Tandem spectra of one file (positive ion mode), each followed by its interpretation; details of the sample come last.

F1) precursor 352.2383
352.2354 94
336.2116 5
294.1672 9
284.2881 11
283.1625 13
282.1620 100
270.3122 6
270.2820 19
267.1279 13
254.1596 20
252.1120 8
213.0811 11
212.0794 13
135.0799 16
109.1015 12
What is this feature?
Tentatively CCC(C)(C)c1cc(-n2nc3ccccc3n2)c(O)c(C(C)(C)CC)c1 or a related isomer (C22H29N3O, [M+H]+). Class: Azoles. This scan alone may not settle the call. tR 8.9 min.
Fragment ions: 109.1015 = C8H13+; 135.0799 = C9H11O+; 252.1120 = C15H14N3O+; 282.1620 = C17H20N3O+ (loss of C5H10); 352.2354 = precursor
Chance of each structure for C22H29N3O [M+H]+: CCC(C)(C)c1cc(-n2nc3ccccc3n2)c(O)c(C(C)(C)CC)c1: 0.30; other: 0.70

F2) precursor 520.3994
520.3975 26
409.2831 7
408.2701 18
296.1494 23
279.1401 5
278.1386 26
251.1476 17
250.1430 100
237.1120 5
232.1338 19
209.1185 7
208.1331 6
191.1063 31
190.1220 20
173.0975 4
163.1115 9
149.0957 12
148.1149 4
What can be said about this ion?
Candidate ion formulas, none certain: C31H54NO5+ 0.78. Under C31H54NO5+: fragments: 296.1494 C15H22NO5+, 278.1386 C15H20NO4+, 250.1430 C14H20NO3+, 237.1120 C13H17O4+, 232.1338 C14H18NO2+, 209.1185 C12H17O3+, 208.1331 C12H18NO2+, 191.1063 C12H15O2+, 190.1220 C12H16NO+, 173.0975 C12H13O+, 163.1115 C11H15O+, 149.0957 C10H13O+. tR 8.8 min.

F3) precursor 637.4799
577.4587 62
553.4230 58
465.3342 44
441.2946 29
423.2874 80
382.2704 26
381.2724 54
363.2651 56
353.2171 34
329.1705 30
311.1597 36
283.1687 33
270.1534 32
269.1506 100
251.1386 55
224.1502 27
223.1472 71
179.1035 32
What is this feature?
Candidate ion formulas, none certain: C36H65N2O7+ 0.10. Losses from the precursor: C2H4O2 to 577.4587. tR 8.6 min.

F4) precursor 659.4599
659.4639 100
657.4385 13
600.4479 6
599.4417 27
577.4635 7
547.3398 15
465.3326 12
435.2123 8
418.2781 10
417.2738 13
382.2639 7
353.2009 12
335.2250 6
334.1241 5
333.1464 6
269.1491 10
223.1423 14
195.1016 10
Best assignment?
Ion formula probably C36H64N2NaO7+. The call may need more than this one scan. tR 8.6 min.
Fragment ions: 195.1016 = C11H15O3+; 223.1423 = C10H20N2NaO2+; 335.2250 = C23H29NO+•; 435.2123 = C20H32N2NaO7+; 547.3398 = C28H48N2NaO7+; 659.4639 = precursor

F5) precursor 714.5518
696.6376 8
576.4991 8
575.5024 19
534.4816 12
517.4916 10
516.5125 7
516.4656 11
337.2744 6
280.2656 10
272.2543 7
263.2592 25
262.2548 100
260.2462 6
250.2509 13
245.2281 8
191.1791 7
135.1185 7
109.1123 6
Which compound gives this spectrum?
Likely the lipid HexCer 34:2;O3 (C40H75NO9, [M+H]+). tR 8.7 min.
Fragment ions: 191.1791 = C14H23+; 245.2281 = C18H29+; 262.2548 = C18H32N+; 280.2656 = C18H34NO+; 337.2744 = C21H37O3+; 516.4656 = C30H62NO5+; 516.5125 = C35H66NO+; 534.4816 = C38H62O+•; 575.5024 = C37H67O4+; 576.4991 = C36H66NO4+

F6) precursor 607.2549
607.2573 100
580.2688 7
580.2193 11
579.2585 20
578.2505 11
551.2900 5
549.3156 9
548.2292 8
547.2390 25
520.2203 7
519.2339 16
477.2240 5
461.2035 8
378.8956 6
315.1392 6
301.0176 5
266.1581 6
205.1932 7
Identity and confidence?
Ion formula probably C35H35N4O6+. The call may need more than this one scan. tR 7.0 min.

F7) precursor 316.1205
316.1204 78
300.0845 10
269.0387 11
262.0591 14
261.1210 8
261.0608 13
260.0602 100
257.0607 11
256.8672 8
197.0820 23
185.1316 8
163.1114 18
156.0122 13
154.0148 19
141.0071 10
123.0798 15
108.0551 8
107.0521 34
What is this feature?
Losses from the precursor: C4H8 to 260.0602. By mass alone: 154.0148 C6H4NO4+. tR 8.3 min.

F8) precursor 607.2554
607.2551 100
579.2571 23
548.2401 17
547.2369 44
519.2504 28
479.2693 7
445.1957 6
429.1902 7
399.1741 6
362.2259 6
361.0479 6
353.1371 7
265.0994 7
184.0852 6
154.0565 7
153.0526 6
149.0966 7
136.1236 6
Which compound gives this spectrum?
Ion formula probably C35H35N4O6+. The call may need more than this one scan. tR 7.0 min.
Fragment ions: 149.0966 = C10H13O+; 153.0526 = C6H7N3O2+•; 184.0852 = C8H12N2O3+•; 353.1371 = C21H21O5+; 362.2259 = C23H28N3O+; 399.1741 = C30H23O+; 479.2693 = C32H35N2O2+; 547.2369 = C33H31N4O4+ (loss of C2H4O2); 579.2571 = C34H35N4O5+ (loss of CO); 607.2551 = precursor

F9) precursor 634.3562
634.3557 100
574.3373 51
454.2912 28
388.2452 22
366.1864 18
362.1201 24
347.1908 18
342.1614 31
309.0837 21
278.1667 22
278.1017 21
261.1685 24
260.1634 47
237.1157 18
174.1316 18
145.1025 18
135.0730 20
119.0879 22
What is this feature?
Ion formula probably C30H48N7O8+. The call may need more than this one scan. tR 7.0 min.
Fragment ions: 145.1025 = C11H13+; 237.1157 = C16H15NO+•; 309.0837 = C12H13N4O6+; 362.1201 = C14H16N7O5+; 574.3373 = C28H44N7O6+ (loss of C2H4O2); 634.3557 = precursor

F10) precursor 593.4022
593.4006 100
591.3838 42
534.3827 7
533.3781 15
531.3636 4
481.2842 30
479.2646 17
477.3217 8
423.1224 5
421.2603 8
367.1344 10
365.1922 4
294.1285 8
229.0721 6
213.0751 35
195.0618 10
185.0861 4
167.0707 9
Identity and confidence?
Likely formula C32H58O8 ([M+Na]+, ion C32H58NaO8+). tR 8.7 min.
Fragment ions: 167.0707 = C9H11O3+; 195.0618 = C8H12NaO4+; 229.0721 = C10H13O6+; 365.1922 = C18H30NaO6+; 367.1344 = C16H24NaO8+; 477.3217 = C26H46NaO6+; 479.2646 = C24H40NaO8+; 531.3636 = C30H52NaO6+ (loss of C2H6O2); 533.3781 = C30H54NaO6+ (loss of C2H4O2); 593.4006 = precursor
Chance of each structure for C32H58O8 [M+Na]+: tris(2-ethylhexyl) 2-acetyloxypropane-1,2,3-tricarboxylate, CCCCC(CC)COC(=O)CC(CC(=O)OCC(CC)CCCC)(OC(C)=O)C(=O)OCC(CC)CCCC: 0.48; CC(=O)OC(CC(=O)OCCCCCC(C)C)(CC(=O)OCCCCCC(C)C)C(=O)OCCCCCC(C)C: 0.03; other: 0.49

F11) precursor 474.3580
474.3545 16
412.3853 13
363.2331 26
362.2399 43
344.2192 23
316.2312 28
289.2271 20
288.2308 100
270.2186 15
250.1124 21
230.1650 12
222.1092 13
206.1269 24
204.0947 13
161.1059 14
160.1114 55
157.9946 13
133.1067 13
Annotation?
Ion formula probably C29H48NO4+. tR 8.9 min.

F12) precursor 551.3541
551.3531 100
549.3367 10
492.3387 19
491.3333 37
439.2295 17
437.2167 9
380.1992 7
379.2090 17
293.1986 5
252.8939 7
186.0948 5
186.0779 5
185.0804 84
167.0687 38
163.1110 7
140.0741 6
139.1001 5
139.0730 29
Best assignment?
Likely formula C29H52O8 ([M+Na]+, ion C29H52NaO8+). tR 8.2 min.
Fragment ions: 139.0730 = C6H12NaO2+; 163.1110 = C11H15O+; 167.0687 = C7H12NaO3+; 185.0804 = C9H13O4+; 379.2090 = C19H32NaO6+; 437.2167 = C21H34NaO8+; 439.2295 = C21H36NaO8+; 491.3333 = C27H48NaO6+ (loss of C2H4O2); 551.3531 = precursor

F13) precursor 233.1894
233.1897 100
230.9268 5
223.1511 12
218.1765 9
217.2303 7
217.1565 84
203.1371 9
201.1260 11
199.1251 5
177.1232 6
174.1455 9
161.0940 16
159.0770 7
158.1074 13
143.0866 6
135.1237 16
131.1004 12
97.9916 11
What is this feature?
Composition C16H25O+; not identified further. This scan alone may not settle the call. Some main peaks are unassigned, so the spectrum may be mixed. tR 6.6 min.

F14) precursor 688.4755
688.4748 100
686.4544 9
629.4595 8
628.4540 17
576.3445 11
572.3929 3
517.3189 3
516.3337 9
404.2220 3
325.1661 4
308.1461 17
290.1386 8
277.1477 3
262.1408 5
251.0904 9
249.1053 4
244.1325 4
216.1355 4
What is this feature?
Losses from the precursor: C2H4O2 to 628.4540. tR 8.8 min.

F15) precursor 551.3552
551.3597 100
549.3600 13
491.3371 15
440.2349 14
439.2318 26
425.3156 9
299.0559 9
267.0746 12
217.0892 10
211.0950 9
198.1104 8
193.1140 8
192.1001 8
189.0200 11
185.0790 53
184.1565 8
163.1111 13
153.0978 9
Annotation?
Ion formula probably C29H52NaO8+. This scan alone may not settle the call. tR 8.1 min.

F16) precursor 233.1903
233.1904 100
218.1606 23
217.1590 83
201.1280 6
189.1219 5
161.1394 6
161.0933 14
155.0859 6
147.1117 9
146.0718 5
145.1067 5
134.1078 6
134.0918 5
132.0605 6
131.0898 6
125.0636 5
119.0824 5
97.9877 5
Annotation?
Ion formula probably C16H25O+. tR 6.6 min.
Fragment ions: 217.1590 = C15H21O+ (loss of CH4); 233.1904 = precursor

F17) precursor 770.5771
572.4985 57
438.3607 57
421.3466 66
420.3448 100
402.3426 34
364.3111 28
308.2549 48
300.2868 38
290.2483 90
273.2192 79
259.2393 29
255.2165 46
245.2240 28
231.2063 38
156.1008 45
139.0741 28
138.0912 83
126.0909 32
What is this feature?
Ion formula probably C43H80NO10+. tR 8.6 min.
Fragment ions: 126.0909 = C7H12NO+; 138.0912 = C8H12NO+; 156.1008 = C8H14NO2+; 290.2483 = C19H32NO+; 364.3111 = C27H40+•; 421.3466 = C30H45O+; 438.3607 = C26H48NO4+

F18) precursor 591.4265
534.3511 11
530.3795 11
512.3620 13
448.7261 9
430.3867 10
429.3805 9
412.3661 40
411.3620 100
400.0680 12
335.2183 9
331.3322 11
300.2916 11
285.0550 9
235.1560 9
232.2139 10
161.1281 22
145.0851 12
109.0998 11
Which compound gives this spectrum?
Ion formula probably C35H59O7+. This scan alone may not settle the call. tR 7.4 min.

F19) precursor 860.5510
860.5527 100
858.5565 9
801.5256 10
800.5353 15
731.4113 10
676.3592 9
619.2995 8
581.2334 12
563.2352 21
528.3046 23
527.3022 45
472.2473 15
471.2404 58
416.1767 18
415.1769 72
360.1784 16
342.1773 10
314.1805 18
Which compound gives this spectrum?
Losses from the precursor: C2H4O2 to 800.5353. tR 8.7 min.

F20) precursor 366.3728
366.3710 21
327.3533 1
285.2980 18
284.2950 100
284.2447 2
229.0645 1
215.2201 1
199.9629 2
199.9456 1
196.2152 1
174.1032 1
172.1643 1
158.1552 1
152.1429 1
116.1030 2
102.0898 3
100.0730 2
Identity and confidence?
A weak lead: FA 24:1 amide, C24H47NO, [M+H]+. This scan alone may not settle the call. tR 8.8 min.
Fragment ions: 284.2950 = C18H38NO+ (loss of C6H10); 366.3710 = precursor

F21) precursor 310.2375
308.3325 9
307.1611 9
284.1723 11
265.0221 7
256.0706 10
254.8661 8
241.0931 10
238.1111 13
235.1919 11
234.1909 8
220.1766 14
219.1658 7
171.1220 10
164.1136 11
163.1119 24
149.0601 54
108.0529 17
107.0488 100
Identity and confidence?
Ion formula probably C18H32NO3+. tR 6.6 min.
Fragment ions: 107.0488 = C7H7O+; 149.0601 = C9H9O2+; 163.1119 = C11H15O+; 235.1919 = C15H25NO+•

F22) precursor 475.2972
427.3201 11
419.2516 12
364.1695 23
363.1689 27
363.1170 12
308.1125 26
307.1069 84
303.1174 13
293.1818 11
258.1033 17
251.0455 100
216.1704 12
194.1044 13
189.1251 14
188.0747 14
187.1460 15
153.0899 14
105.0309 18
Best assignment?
Ion formula probably C28H44O4P+. tR 7.2 min.

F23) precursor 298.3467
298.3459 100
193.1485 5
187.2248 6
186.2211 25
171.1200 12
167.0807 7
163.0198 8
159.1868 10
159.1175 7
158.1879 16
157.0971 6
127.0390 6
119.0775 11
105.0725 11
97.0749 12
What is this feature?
Ion formula probably C20H44N+. tR 6.3 min.

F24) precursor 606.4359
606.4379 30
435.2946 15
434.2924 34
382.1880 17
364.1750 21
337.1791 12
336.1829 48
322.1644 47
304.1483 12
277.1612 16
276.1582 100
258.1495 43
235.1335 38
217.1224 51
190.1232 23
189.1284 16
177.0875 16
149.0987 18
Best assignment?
No confident match or formula. tR 8.6 min.

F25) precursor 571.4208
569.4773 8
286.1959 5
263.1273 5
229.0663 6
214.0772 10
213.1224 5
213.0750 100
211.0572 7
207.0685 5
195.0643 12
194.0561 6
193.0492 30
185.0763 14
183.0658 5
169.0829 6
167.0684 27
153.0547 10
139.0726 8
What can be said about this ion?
Ion formula probably C32H59O8+. tR 8.7 min.
Fragment ions: 153.0547 = C8H9O3+; 183.0658 = C9H11O4+; 193.0492 = C10H9O4+; 195.0643 = C10H11O4+; 213.0750 = C10H13O5+; 263.1273 = C15H19O4+

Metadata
Source: Trachymyrmex septentrionalis fungus garden (with Leucoagaricus fungus)
Mass spectrometer: maXis
Study design: Fungus gardens of the ant Trachymyrmex septentrionalis were collected from colonies at several sites and extracted with dichloromethane-methanol. The study is a survey of fungus garden chemistry by LC-MS/MS, with solvent blanks and standard mixes as controls.
Run details: health: healthy; method: UPLC C18 reversed phase, maXis Q-TOF, ESI positive; setting: Florida (colony collection site); latitude and longitude as deposited: 30.34 N, 84.25 W; extract: dichloromethane-methanol 2:1; material: fungus garden
Dataset: Fungus-growing T. septentrionalis Gardens Extracts LC-MS/MS
